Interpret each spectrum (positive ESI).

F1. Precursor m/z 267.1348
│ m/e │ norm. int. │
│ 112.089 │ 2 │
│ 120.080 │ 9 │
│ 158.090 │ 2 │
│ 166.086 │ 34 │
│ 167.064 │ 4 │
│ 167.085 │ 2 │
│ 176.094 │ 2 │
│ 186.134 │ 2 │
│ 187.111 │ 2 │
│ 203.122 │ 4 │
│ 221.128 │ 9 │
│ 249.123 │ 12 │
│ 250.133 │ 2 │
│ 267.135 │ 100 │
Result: [M+H]+ of C13H18N2O4; a weak lead is H-Thr-Phe-OH, CC(O)C(N)C(=O)NC(Cc1ccccc1)C(=O)O or something close to it. This scan alone may not settle the call. (p = 0.55). tR 1.1 min.
Ranked candidates for C13H18N2O4 [M+H]+: H-Thr-Phe-OH, CC(O)C(N)C(=O)NC(Cc1ccccc1)C(=O)O: 0.22 | something else: 0.78

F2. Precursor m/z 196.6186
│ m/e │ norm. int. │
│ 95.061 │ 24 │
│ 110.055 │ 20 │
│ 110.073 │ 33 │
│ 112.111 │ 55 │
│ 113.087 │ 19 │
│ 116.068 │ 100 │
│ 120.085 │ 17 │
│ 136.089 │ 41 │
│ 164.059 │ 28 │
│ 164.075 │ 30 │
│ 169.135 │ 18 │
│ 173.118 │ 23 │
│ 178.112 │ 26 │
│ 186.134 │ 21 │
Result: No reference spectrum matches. No formula scored well. tR 1.8 min.

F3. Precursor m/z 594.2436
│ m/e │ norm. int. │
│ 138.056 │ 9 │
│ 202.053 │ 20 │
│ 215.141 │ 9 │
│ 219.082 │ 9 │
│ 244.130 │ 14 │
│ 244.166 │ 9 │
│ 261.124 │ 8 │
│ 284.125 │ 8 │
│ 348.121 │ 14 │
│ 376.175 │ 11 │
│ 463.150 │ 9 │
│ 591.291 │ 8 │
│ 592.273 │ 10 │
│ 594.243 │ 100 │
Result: Likely formula C23H39N5O11S ([M+H]+, ion C23H40N5O11S+). This scan alone may not settle the call. (p = 0.88). tR 1.9 min.

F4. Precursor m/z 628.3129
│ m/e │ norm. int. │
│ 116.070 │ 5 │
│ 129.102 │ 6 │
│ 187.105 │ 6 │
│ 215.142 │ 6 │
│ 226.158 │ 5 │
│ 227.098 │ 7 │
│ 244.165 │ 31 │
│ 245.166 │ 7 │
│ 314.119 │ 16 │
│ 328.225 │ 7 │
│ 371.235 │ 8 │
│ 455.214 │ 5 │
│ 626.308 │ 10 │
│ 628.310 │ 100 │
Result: Ion formula probably C27H46N7O8S+. This scan alone may not settle the call. (p = 0.72). tR 2.0 min.
Ranked candidates for C27H45N7O8S [M+H]+: CSCCC(NC(=O)C(C)NC(=O)C1CCC(=O)N1)C(=O)NC(C)C(=O)N1CCCC1C(=O)NC(CCCCN)C(=O)O (in silico): 0.12 | something else: 0.88

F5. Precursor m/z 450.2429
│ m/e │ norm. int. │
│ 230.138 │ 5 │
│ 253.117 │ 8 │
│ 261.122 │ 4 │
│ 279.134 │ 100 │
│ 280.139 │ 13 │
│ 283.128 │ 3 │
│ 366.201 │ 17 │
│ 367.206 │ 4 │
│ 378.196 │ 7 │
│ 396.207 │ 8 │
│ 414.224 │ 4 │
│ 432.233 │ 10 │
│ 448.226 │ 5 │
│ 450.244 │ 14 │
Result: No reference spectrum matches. Ranked ion formulas (unconfirmed): C19H36N3O9+ (score 0.17, explains 97%); C23H36N3O4S+ (score 0.09, explains 97%). tR 2.2 min.

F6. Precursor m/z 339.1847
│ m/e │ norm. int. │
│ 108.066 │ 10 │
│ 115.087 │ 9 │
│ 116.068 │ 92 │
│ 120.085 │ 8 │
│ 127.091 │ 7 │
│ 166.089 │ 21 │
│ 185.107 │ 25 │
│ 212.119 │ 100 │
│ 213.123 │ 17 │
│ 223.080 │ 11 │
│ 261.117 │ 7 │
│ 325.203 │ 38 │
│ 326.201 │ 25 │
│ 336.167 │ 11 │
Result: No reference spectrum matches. No formula scored well. Small ions: 115.087 C5H11N2O+. tR 3.7 min.

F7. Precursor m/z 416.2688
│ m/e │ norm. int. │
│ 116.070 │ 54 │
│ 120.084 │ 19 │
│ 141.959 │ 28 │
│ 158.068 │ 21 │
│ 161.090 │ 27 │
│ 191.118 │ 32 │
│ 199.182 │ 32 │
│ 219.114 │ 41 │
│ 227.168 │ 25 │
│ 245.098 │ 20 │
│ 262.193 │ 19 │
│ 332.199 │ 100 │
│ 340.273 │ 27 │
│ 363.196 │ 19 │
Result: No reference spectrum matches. No formula scored well. Small ions: 161.090 C6H13N2O3+, 116.070 C5H10NO2+. tR 4.0 min.

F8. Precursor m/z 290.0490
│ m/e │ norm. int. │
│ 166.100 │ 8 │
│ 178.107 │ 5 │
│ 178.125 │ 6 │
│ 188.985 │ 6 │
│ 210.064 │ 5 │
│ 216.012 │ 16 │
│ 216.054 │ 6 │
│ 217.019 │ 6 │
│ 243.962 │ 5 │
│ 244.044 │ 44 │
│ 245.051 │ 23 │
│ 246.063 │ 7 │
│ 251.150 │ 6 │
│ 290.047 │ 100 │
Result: Likely formula C14H11NO4S ([M+H]+, ion C14H12NO4S+). This scan alone may not settle the call. (p = 0.81). tR 4.0 min.

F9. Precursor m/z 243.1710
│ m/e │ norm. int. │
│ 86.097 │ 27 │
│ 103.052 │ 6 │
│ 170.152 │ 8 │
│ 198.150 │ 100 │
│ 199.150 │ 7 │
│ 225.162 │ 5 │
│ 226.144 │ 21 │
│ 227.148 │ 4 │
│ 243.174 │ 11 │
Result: Fragments: 198.150 C11H20NO2+, 86.097 C5H12N+. Likely formula C12H22N2O3 ([M+H]+, ion C12H23N2O3+). (p = 0.74). tR 4.0 min.

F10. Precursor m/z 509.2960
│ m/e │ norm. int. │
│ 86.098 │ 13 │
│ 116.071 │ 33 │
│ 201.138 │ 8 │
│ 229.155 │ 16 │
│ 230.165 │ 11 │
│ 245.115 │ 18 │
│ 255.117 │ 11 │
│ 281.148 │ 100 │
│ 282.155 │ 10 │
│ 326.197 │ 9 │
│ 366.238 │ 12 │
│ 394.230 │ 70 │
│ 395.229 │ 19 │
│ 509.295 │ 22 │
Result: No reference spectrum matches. No formula scored well. Small ions: 116.071 C5H10NO2+, 86.098 C5H12N+. tR 4.1 min.

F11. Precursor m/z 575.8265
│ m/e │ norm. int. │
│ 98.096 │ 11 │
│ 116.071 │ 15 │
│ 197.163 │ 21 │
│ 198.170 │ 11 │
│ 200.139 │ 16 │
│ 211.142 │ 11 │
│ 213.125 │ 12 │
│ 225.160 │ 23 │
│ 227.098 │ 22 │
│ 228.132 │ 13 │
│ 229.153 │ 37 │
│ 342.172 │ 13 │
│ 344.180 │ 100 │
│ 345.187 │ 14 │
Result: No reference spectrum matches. No formula scored well. Small ions: 116.071 C5H10NO2+, 98.096 C6H12N+. tR 4.1 min.

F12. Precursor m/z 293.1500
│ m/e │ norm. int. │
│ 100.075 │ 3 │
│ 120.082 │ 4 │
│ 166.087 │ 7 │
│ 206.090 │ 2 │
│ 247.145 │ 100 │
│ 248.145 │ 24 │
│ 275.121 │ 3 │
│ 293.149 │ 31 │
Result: Assigned ions: 247.145 C14H19N2O2+, 166.087 C9H12NO2+, 120.082 C8H10N+. Ion formula probably C15H21N2O4+. (p = 0.55). tR 4.4 min.

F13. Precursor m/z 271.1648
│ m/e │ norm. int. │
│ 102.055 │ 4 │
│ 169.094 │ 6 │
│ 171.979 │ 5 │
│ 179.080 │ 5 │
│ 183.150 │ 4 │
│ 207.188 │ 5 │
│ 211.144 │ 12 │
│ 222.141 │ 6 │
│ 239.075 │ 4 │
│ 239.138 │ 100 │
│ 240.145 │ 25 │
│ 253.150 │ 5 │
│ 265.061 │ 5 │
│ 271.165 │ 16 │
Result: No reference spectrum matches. Ranked ion formulas (unconfirmed): C13H23N2O4+ (score 0.76, explains 49%). If right, neutral C13H22N2O4, [M+H]+. Neutral losses: CH4O to 239.138, C2H4O2 to 211.144. tR 4.7 min.

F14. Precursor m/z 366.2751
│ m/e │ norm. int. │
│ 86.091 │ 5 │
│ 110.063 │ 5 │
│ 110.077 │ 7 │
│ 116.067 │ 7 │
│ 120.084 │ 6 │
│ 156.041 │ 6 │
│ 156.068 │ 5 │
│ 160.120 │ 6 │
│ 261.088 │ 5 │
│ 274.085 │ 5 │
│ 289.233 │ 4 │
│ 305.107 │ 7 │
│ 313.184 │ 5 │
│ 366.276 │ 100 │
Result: Ion formula probably C20H36N3O3+. This scan alone may not settle the call. tR 5.0 min.

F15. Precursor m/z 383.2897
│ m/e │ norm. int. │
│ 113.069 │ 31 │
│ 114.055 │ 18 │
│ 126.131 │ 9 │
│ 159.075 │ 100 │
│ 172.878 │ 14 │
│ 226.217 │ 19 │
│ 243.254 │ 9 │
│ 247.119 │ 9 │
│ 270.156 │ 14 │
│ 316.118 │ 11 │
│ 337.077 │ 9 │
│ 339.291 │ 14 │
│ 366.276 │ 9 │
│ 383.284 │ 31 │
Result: Ion formula probably C21H39N2O4+. This scan alone may not settle the call. (p = 0.77). tR 5.8 min.

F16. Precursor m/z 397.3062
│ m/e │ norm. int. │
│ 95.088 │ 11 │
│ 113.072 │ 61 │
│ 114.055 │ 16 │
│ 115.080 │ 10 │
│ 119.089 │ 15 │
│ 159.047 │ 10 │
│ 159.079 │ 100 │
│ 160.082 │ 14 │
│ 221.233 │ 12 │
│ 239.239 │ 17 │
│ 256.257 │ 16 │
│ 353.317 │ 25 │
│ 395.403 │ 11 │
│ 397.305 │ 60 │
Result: Composition C22H41N2O4+; not identified further. This scan alone may not settle the call. (p = 0.93). tR 6.2 min.

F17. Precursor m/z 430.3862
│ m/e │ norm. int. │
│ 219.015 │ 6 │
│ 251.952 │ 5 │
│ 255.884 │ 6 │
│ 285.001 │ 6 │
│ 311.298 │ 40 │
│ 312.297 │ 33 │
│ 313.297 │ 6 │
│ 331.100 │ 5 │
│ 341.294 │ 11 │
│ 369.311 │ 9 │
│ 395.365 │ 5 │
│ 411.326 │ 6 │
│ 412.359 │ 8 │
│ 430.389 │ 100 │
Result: Ion formula probably C25H52NO4+. This scan alone may not settle the call. tR 6.7 min.

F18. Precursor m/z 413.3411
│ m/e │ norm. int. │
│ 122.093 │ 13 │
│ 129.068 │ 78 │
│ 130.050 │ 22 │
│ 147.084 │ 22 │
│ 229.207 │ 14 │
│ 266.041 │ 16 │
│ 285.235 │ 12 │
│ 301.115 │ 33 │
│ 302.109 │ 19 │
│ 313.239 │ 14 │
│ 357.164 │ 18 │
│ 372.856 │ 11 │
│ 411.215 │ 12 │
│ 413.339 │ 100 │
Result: Ion formula probably C23H45N2O4+. This scan alone may not settle the call. tR 6.9 min.

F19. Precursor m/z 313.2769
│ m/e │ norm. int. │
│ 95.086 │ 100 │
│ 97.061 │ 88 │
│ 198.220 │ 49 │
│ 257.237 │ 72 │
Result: Composition C19H37O3+; not identified further. Possibly formed in the source. tR 7.2 min.

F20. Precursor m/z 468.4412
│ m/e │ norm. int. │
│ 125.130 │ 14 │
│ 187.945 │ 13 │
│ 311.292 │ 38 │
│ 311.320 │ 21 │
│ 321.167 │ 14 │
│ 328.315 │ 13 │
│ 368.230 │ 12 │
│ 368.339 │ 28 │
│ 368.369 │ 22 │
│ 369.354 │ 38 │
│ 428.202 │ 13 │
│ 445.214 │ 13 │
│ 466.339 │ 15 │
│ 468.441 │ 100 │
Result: Ion formula probably C29H58NO3+. This scan alone may not settle the call. tR 7.2 min.

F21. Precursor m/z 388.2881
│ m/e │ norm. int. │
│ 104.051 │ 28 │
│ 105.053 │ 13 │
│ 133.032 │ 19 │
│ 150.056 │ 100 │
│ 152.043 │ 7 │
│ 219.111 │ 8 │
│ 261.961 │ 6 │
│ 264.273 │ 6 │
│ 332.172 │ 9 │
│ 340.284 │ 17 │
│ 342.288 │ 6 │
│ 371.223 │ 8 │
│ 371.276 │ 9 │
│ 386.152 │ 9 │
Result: Ion formula probably C21H42NO3S+. This scan alone may not settle the call. tR 7.3 min.

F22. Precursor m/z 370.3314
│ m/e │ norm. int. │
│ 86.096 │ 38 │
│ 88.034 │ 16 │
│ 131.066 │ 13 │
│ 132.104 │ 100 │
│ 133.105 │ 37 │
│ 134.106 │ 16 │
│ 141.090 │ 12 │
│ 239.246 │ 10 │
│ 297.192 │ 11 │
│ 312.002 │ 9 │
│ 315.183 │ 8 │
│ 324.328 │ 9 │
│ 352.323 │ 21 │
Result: Ion formula probably C22H44NO3+. This scan alone may not settle the call. (p = 0.75). tR 7.6 min.

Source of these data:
Source: Staphylococcus epidermidis
Mass spectrometer: maXis
Medium: Tryptic Soy Broth
Material: bacterial culture supernatant extract
Extract: methanol
Setting: healthy human skin isolate
Title: Staphylococcus healthy skin isolates
Accession: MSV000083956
